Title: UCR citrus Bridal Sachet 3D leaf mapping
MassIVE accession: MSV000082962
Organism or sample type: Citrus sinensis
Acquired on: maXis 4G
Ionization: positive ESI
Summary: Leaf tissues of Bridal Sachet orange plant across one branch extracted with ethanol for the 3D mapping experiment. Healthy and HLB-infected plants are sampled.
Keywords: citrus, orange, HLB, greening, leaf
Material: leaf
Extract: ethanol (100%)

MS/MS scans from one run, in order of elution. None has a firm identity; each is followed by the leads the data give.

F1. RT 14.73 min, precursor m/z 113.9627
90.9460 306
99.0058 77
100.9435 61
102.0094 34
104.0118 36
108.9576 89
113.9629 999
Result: Reads as inorganic or metal-containing ion. Estimated probability 0.80.

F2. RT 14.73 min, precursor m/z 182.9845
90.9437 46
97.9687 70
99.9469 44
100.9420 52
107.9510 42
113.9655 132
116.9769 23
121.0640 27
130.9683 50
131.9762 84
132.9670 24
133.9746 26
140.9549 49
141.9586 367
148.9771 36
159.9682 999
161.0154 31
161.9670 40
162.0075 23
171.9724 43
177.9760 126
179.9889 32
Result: Reads as inorganic or metal-containing ion. Estimated probability 0.80.

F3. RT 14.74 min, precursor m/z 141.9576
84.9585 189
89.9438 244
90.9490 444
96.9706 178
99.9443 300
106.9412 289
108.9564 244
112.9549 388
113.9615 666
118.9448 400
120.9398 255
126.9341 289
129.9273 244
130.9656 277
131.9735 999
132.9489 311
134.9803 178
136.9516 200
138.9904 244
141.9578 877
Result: Reads as inorganic or metal-containing ion. Estimated probability 0.80.

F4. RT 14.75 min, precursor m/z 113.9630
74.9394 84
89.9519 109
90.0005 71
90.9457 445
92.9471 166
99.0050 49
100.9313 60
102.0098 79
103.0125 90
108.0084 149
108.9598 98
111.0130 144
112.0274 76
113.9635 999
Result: Likely iron adduct ion: FeC2H4NO+. A better scan would help confirm this. Estimated probability 0.94.

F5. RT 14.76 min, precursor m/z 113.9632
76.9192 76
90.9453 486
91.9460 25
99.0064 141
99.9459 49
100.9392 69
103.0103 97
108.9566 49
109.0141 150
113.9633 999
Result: Likely iron adduct ion: FeC2H4NO+. A better scan would help confirm this. Estimated probability 0.94.

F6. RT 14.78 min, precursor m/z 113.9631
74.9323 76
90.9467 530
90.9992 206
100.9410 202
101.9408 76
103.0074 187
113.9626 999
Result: Reads as inorganic or metal-containing ion. Estimated probability 0.80.

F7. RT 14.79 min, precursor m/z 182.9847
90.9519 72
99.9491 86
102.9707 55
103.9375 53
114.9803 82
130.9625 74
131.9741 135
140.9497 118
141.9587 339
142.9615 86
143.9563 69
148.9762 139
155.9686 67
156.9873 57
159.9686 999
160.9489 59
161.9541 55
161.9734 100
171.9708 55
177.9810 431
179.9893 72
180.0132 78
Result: Reads as inorganic or metal-containing ion. A better scan would help confirm this. Estimated probability 0.78.

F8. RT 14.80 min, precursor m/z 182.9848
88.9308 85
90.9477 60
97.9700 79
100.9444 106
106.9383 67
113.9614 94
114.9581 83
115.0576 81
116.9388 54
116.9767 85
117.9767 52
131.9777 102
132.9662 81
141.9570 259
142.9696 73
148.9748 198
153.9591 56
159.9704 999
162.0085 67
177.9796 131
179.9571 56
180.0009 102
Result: Reads as inorganic or metal-containing ion. A better scan would help confirm this. Estimated probability 0.78.
